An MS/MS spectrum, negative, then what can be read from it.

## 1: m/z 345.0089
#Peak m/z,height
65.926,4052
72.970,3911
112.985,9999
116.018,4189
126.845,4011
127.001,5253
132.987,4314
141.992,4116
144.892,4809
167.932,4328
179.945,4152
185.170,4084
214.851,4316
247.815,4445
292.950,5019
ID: Likely inorganic or metal-containing ion. Retention 17.2 min. Collision energy 30.

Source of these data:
MS platform: Thermo Scientific Orbitrap Fusion
Run type: blank
Title: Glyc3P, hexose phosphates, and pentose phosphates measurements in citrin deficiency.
